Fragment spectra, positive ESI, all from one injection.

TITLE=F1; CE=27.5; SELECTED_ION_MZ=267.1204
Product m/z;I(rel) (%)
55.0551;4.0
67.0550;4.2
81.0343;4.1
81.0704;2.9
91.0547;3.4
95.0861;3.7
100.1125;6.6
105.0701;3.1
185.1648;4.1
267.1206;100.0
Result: Small ions: 105.0701 C8H9+, 100.1125 C6H14N+, 95.0861 C7H11+, 91.0547 C7H7+, 81.0704 C6H9+. No confident formula. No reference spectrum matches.

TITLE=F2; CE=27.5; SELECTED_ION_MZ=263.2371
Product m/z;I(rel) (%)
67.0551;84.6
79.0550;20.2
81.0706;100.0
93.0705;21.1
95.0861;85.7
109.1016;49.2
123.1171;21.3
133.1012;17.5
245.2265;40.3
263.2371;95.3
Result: The ion is C18H31O+.
Peaks:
  67.0551 = C5H7+
  79.0550 = C6H7+
  81.0706 = C6H9+
  93.0705 = C7H9+
  95.0861 = C7H11+
  109.1016 = C8H13+
  123.1171 = C9H15+
  133.1012 = C10H13+
  245.2265 = C18H29+ (H2O lost)
  263.2371 = precursor

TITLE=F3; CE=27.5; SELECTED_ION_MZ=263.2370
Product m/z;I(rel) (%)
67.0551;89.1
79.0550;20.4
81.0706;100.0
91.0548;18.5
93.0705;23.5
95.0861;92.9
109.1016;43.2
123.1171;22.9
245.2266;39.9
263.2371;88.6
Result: The ion is C18H31O+. Class: Fatty Acyls.
Peaks:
  67.0551 = C5H7+
  79.0550 = C6H7+
  81.0706 = C6H9+
  91.0548 = C7H7+
  93.0705 = C7H9+
  95.0861 = C7H11+
  109.1016 = C8H13+
  123.1171 = C9H15+
  245.2266 = C18H29+ (H2O lost)
  263.2371 = precursor

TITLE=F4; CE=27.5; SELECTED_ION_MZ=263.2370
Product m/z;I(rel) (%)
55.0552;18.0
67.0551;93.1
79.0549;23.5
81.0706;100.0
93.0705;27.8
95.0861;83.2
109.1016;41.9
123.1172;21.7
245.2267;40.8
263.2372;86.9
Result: The ion is C18H31O+. Class: Fatty Acyls.
Peaks:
  55.0552 = C4H7+
  67.0551 = C5H7+
  79.0549 = C6H7+
  81.0706 = C6H9+
  93.0705 = C7H9+
  95.0861 = C7H11+
  109.1016 = C8H13+
  123.1172 = C9H15+
  245.2267 = C18H29+ (H2O lost)
  263.2372 = precursor

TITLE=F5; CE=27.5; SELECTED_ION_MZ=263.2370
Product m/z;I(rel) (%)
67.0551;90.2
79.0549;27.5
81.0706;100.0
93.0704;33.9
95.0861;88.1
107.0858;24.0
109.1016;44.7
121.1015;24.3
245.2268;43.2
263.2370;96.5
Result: The ion is C18H31O+. Class: Fatty Acyls.
Peaks:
  67.0551 = C5H7+
  79.0549 = C6H7+
  81.0706 = C6H9+
  93.0704 = C7H9+
  95.0861 = C7H11+
  107.0858 = C8H11+
  109.1016 = C8H13+
  121.1015 = C9H13+
  245.2268 = C18H29+ (H2O lost)
  263.2370 = precursor

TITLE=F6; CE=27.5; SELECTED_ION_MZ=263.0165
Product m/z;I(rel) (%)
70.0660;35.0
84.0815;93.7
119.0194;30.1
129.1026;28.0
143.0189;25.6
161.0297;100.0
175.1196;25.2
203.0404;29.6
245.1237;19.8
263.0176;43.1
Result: No confident formula. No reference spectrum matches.

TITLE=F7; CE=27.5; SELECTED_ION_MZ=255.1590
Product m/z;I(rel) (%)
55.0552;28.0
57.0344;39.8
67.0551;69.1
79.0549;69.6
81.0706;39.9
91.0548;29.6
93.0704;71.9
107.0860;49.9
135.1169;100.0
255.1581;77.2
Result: Ranked ion formulas (unconfirmed): C14H23O4+ (score 0.60, explains 70%). The first would be C14H22O4 as [M+H]+. If C14H23O4+: assigned ions: 135.1169 C10H15+, 107.0860 C8H11+, 93.0704 C7H9+, 91.0548 C7H7+, 81.0706 C6H9+, 79.0549 C6H7+, 67.0551 C5H7+, 57.0344 C3H5O+, 55.0552 C4H7+. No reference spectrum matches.

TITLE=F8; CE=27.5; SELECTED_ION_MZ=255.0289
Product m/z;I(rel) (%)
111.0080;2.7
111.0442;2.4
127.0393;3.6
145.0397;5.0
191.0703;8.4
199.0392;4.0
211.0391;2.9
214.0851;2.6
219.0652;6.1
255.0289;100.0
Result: Precursor loses CO2 to 211.0391. Small ions: 127.0393 C6H7O3+. No confident formula. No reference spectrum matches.

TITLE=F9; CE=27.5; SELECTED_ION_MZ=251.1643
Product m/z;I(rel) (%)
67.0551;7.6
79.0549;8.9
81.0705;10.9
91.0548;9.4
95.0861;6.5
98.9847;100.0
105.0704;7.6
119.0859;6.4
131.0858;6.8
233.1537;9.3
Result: The ion is C15H23O3+. Much of the strong signal is not assigned to this ion.

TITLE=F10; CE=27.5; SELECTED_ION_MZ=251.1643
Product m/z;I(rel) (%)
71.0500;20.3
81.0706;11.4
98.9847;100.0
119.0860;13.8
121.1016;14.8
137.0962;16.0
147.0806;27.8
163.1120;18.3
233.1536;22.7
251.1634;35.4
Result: Ion C15H23O3+, likely [M+H]+ of C15H22O3; structure open.
Peaks:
  71.0500 = C4H7O+
  81.0706 = C6H9+
  119.0860 = C9H11+
  121.1016 = C9H13+
  137.0962 = C9H13O+
  147.0806 = C10H11O+
  163.1120 = C11H15O+ (C4H8O2 lost)
  233.1536 = C15H21O2+ (H2O lost)
  251.1634 = precursor

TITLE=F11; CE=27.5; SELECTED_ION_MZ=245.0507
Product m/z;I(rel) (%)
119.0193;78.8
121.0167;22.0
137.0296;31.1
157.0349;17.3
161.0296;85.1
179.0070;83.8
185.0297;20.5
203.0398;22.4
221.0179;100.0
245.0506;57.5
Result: Precursor loses C2H2O to 203.0398, C2H4O2 to 185.0297. No confident formula. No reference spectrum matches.

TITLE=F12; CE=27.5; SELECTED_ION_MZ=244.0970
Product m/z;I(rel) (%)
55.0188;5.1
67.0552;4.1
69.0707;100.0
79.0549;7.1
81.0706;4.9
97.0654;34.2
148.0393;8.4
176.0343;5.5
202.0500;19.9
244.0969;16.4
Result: Ion C14H14NO3+, likely [M+H]+ of C14H13NO3; structure open.
Peaks:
  55.0188 = C3H3O+
  67.0552 = C5H7+
  69.0707 = C5H9+
  79.0549 = C6H7+
  81.0706 = C6H9+
  97.0654 = C6H9O+
  148.0393 = C8H6NO2+ (C6H8O lost)
  176.0343 = C9H6NO3+ (C5H8 lost)
  202.0500 = C11H8NO3+ (C3H6 lost)
  244.0969 = precursor

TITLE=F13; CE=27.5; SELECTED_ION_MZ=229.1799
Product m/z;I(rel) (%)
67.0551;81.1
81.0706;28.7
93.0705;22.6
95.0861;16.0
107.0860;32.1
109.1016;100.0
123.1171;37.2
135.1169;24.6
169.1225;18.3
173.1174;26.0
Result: Ion C13H25O3+, likely [M+H]+ of C13H24O3; structure open.
Peaks:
  67.0551 = C5H7+
  81.0706 = C6H9+
  93.0705 = C7H9+
  95.0861 = C7H11+
  107.0860 = C8H11+
  109.1016 = C8H13+
  123.1171 = C9H15+
  135.1169 = C10H15+ (C3H10O3 lost)
  169.1225 = C10H17O2+ (C3H8O lost)
  173.1174 = C9H17O3+ (C4H8 lost)

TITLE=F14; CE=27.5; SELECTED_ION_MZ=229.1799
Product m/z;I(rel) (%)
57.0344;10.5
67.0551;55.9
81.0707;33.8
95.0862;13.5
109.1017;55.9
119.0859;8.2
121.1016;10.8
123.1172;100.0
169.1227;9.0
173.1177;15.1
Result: Ion C13H25O3+, likely [M+H]+ of C13H24O3; structure open.
Peaks:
  57.0344 = C3H5O+
  67.0551 = C5H7+
  81.0707 = C6H9+
  95.0862 = C7H11+
  109.1017 = C8H13+
  119.0859 = C9H11+
  121.1016 = C9H13+
  123.1172 = C9H15+
  169.1227 = C10H17O2+ (C3H8O lost)
  173.1177 = C9H17O3+ (C4H8 lost)

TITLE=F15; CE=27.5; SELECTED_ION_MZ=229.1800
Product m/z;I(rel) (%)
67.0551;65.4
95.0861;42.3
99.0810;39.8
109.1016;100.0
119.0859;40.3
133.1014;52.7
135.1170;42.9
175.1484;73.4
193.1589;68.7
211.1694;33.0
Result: Precursor loses H2O to 211.1694, 2 H2O to 193.1589, 3 H2O to 175.1484. Small ions: 109.1016 C8H13+, 99.0810 C6H11O+, 95.0861 C7H11+. No confident formula. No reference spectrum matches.

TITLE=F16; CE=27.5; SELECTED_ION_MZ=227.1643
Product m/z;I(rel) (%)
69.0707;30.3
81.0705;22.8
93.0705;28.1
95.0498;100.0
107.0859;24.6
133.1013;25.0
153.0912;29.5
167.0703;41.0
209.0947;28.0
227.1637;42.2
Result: Ion C13H23O3+, likely [M+H]+ of C13H22O3; structure open.
Peaks:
  69.0707 = C5H9+
  81.0705 = C6H9+
  93.0705 = C7H9+
  95.0498 = C6H7O+
  107.0859 = C8H11+
  133.1013 = C10H13+ (C3H10O3 lost)
  153.0912 = C9H13O2+ (C4H10O lost)
  227.1637 = precursor

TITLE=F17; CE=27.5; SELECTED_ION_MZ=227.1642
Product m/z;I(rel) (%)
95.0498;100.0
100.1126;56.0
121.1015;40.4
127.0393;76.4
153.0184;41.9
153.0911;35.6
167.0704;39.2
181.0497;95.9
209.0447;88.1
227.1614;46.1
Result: Best ion formula, uncertain: C13H23O3+. The call may need more than this one scan.
Peaks:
  95.0498 = C6H7O+
  121.1015 = C9H13+
  127.0393 = C6H7O3+
  153.0911 = C9H13O2+ (C4H10O lost)

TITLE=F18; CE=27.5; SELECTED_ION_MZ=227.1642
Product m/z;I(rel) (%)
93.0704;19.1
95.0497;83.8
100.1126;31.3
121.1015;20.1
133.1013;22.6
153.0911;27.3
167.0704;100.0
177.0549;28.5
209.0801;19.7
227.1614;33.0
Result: Ion C13H23O3+, likely [M+H]+ of C13H22O3; structure open.
Peaks:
  93.0704 = C7H9+
  95.0497 = C6H7O+
  121.1015 = C9H13+
  133.1013 = C10H13+ (C3H10O3 lost)
  153.0911 = C9H13O2+ (C4H10O lost)

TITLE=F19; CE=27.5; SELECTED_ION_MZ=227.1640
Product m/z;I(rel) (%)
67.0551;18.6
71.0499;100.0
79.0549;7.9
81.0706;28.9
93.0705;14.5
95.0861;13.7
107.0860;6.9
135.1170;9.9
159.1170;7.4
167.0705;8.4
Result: A weak lead: FA 12:2;O methyl ester, C13H22O3, [M+H]+.
Peaks:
  67.0551 = C5H7+
  71.0499 = C4H7O+
  79.0549 = C6H7+
  81.0706 = C6H9+
  93.0705 = C7H9+
  95.0861 = C7H11+
  107.0860 = C8H11+
  135.1170 = C10H15+ (C3H8O3 lost)
  159.1170 = C12H15+ (CH8O3 lost)

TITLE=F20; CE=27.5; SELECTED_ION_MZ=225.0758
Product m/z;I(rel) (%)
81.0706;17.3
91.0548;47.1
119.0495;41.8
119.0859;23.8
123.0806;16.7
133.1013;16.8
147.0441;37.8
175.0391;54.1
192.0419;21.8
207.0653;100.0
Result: Best ion formula, uncertain: C11H13O5+. The call may need more than this one scan.
Peaks:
  81.0706 = C6H9+
  91.0548 = C7H7+
  119.0495 = C8H7O+
  119.0859 = C9H11+
  123.0806 = C8H11O+
  147.0441 = C9H7O2+ (C2H6O3 lost)
  175.0391 = C10H7O3+ (CH6O2 lost)
  192.0419 = C10H8O4+•
  207.0653 = C11H11O4+ (H2O lost)

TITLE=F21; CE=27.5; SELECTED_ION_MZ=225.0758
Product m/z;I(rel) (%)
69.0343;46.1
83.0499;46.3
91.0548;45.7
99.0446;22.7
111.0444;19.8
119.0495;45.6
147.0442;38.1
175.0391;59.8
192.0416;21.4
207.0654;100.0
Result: [M+H]+ of C11H12O5; best candidate, uncertain: Sinapic acid, COc1cc(C=CC(=O)O)cc(OC)c1O.
Structure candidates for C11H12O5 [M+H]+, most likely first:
  Sinapic acid, COc1cc(C=CC(=O)O)cc(OC)c1O 0.51
  not listed 0.49
Peaks:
  69.0343 = C4H5O+
  83.0499 = C5H7O+
  91.0548 = C7H7+
  99.0446 = C5H7O2+
  111.0444 = C6H7O2+
  119.0495 = C8H7O+
  147.0442 = C9H7O2+ (C2H6O3 lost)
  175.0391 = C10H7O3+ (CH6O2 lost)
  192.0416 = C10H8O4+•
  207.0654 = C11H11O4+ (H2O lost)

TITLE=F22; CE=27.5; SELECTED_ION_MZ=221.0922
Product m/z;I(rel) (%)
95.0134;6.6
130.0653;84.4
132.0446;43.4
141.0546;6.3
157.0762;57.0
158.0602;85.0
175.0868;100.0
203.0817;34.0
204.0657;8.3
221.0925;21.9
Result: [M+H]+ of C11H12N2O3; best candidate, uncertain: Oxindolylalanine, NC(CC1C(=O)Nc2ccccc21)C(=O)O.
Structure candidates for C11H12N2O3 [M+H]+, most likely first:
  Oxindolylalanine, NC(CC1C(=O)Nc2ccccc21)C(=O)O 0.62
  O=C(O)C1CC2c3ccccc3NOC2N1 0.04
  2-(3-amino-2-oxo-3,4-dihydro-1H-quinolin-4-yl)acetic acid, NC1C(=O)Nc2ccccc2C1CC(=O)O 0.04
  O=C(O)C1CC2(O)c3ccccc3NC2N1 0.03
  not listed 0.27
Peaks:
  95.0134 = C5H3O2+
  130.0653 = C9H8N+ (C2H5NO3 lost)
  132.0446 = C8H6NO+ (C3H7NO2 lost)
  141.0546 = C7H9O3+ (C4H4N2 lost)
  157.0762 = C10H9N2+ (CH2O2 + H2O lost)
  158.0602 = C10H8NO+ (CH5NO2 lost)
  175.0868 = C10H11N2O+ (CH2O2 lost)
  203.0817 = C11H11N2O2+ (H2O lost)
  204.0657 = C11H10NO3+ (NH3 lost)
  221.0925 = precursor

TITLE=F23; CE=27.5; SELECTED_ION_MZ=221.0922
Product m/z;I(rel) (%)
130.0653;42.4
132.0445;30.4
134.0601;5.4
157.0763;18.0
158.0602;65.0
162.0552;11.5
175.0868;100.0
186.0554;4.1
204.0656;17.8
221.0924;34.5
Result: [M+H]+ of C11H12N2O3; best candidate, uncertain: Oxindolylalanine, NC(CC1C(=O)Nc2ccccc21)C(=O)O.
Structure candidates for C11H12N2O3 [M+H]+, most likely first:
  Oxindolylalanine, NC(CC1C(=O)Nc2ccccc21)C(=O)O 0.63
  O=C(O)C1CC2c3ccccc3NOC2N1 0.04
  2-(3-amino-2-oxo-3,4-dihydro-1H-quinolin-4-yl)acetic acid, NC1C(=O)Nc2ccccc2C1CC(=O)O 0.04
  O=C(O)C1CC2(O)c3ccccc3NC2N1 0.03
  not listed 0.26
Peaks:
  130.0653 = C9H8N+ (C2H5NO3 lost)
  132.0445 = C8H6NO+ (C3H7NO2 lost)
  134.0601 = C8H8NO+ (C3H5NO2 lost)
  157.0763 = C10H9N2+ (CH2O2 + H2O lost)
  158.0602 = C10H8NO+ (CH5NO2 lost)
  162.0552 = C9H8NO2+ (C2H5NO lost)
  175.0868 = C10H11N2O+ (CH2O2 lost)
  186.0554 = C11H8NO2+ (H2O + NH3 lost)
  204.0656 = C11H10NO3+ (NH3 lost)
  221.0924 = precursor

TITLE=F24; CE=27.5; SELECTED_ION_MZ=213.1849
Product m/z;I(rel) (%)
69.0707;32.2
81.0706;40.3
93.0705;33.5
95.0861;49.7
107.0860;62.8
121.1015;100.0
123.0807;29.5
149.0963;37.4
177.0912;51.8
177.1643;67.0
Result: Ion C13H25O2+, likely [M+H]+ of C13H24O2; structure open.
Peaks:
  69.0707 = C5H9+
  81.0706 = C6H9+
  93.0705 = C7H9+
  95.0861 = C7H11+
  107.0860 = C8H11+
  177.1643 = C13H21+ (2 H2O lost)

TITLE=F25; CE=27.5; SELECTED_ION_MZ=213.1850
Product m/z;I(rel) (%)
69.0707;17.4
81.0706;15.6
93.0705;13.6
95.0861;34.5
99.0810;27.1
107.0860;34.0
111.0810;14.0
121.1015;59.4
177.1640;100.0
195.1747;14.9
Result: Ion C13H25O2+, likely [M+H]+ of C13H24O2; structure open.
Peaks:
  69.0707 = C5H9+
  81.0706 = C6H9+
  93.0705 = C7H9+
  95.0861 = C7H11+
  99.0810 = C6H11O+
  107.0860 = C8H11+
  111.0810 = C7H11O+
  177.1640 = C13H21+ (2 H2O lost)
  195.1747 = C13H23O+ (H2O lost)

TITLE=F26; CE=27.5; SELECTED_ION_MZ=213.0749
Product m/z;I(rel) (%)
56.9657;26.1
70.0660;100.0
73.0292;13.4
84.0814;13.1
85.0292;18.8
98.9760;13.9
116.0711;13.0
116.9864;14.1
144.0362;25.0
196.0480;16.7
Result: Precursor loses NH3 to 196.0480. Small ions: 85.0292 C4H5O2+. No confident formula. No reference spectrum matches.

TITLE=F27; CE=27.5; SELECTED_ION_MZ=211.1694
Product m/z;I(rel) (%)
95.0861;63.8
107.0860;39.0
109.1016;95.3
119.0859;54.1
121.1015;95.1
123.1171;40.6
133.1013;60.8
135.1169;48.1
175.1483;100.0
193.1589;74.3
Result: Ion C13H23O2+, likely [M+H]+ of C13H22O2; structure open.
Peaks:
  95.0861 = C7H11+
  107.0860 = C8H11+
  109.1016 = C8H13+
  121.1015 = C9H13+ (C4H10O2 lost)
  123.1171 = C9H15+ (C4H8O2 lost)
  133.1013 = C10H13+ (C3H10O2 lost)
  135.1169 = C10H15+ (C3H8O2 lost)
  175.1483 = C13H19+ (2 H2O lost)
  193.1589 = C13H21O+ (H2O lost)

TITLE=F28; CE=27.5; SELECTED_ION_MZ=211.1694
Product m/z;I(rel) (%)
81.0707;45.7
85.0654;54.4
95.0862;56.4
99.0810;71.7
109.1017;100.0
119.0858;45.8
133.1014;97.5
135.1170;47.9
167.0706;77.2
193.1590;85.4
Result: Ion C13H23O2+, likely [M+H]+ of C13H22O2; structure open.
Peaks:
  81.0707 = C6H9+
  85.0654 = C5H9O+
  95.0862 = C7H11+
  99.0810 = C6H11O+
  109.1017 = C8H13+
  133.1014 = C10H13+ (C3H10O2 lost)
  135.1170 = C10H15+ (C3H8O2 lost)
  193.1590 = C13H21O+ (H2O lost)

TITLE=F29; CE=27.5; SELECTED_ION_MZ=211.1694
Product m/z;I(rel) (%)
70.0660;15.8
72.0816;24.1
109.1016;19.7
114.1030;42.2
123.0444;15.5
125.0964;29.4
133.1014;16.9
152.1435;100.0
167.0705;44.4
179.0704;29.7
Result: Small ions: 152.1435 C10H18N+, 125.0964 C8H13O+, 109.1016 C8H13+. No confident formula. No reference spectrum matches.

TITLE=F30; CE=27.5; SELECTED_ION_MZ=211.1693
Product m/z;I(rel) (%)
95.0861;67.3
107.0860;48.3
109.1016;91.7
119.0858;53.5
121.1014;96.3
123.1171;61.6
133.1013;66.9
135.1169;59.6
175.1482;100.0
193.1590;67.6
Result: Ion C13H23O2+, likely [M+H]+ of C13H22O2; structure open.
Peaks:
  95.0861 = C7H11+
  107.0860 = C8H11+
  109.1016 = C8H13+
  121.1014 = C9H13+ (C4H10O2 lost)
  123.1171 = C9H15+ (C4H8O2 lost)
  133.1013 = C10H13+ (C3H10O2 lost)
  135.1169 = C10H15+ (C3H8O2 lost)
  175.1482 = C13H19+ (2 H2O lost)
  193.1590 = C13H21O+ (H2O lost)

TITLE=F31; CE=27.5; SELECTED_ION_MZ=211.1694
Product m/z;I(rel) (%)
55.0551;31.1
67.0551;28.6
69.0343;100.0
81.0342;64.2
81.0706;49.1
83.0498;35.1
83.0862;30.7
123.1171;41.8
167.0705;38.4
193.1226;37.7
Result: Ion C13H23O2+, likely [M+H]+ of C13H22O2; structure open.
Peaks:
  55.0551 = C4H7+
  67.0551 = C5H7+
  69.0343 = C4H5O+
  81.0342 = C5H5O+
  81.0706 = C6H9+
  83.0498 = C5H7O+
  83.0862 = C6H11+
  123.1171 = C9H15+ (C4H8O2 lost)

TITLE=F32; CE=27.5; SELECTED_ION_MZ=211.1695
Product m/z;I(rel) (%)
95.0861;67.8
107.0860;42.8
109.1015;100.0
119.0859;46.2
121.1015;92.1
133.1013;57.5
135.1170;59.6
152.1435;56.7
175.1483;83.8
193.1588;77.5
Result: Ion C13H23O2+, likely [M+H]+ of C13H22O2; structure open.
Peaks:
  95.0861 = C7H11+
  107.0860 = C8H11+
  109.1015 = C8H13+
  121.1015 = C9H13+ (C4H10O2 lost)
  133.1013 = C10H13+ (C3H10O2 lost)
  135.1170 = C10H15+ (C3H8O2 lost)
  175.1483 = C13H19+ (2 H2O lost)
  193.1588 = C13H21O+ (H2O lost)

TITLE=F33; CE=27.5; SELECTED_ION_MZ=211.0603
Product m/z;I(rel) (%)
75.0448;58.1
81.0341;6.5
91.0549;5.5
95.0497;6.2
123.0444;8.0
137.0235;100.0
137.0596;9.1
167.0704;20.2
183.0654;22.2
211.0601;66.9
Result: Best ion formula, uncertain: C10H11O5+.
Peaks:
  75.0448 = C3H7O2+
  81.0341 = C5H5O+
  91.0549 = C7H7+
  95.0497 = C6H7O+
  123.0444 = C7H7O2+ (C3H4O3 lost)
  137.0235 = C7H5O3+ (C3H6O2 lost)
  137.0596 = C8H9O2+ (C2H2O3 lost)
  167.0704 = C9H11O3+ (CO2 lost)
  183.0654 = C9H11O4+ (CO lost)
  211.0601 = precursor

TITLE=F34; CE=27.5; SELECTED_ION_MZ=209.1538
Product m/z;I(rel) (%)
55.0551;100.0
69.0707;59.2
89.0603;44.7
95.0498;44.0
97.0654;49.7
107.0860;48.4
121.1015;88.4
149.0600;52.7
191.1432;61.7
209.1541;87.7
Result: Best ion formula, uncertain: C13H21O2+. The call may need more than this one scan.
Peaks:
  55.0551 = C4H7+
  69.0707 = C5H9+
  95.0498 = C6H7O+
  97.0654 = C6H9O+
  107.0860 = C8H11+
  121.1015 = C9H13+ (C4H8O2 lost)
  191.1432 = C13H19O+ (H2O lost)
  209.1541 = precursor

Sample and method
Source given for the study: Macadamia ternifolia
Instrument: Q Exactive
Project: Reference metabolome of Macadamia ternifolia, several tissues, redundant spectra removed
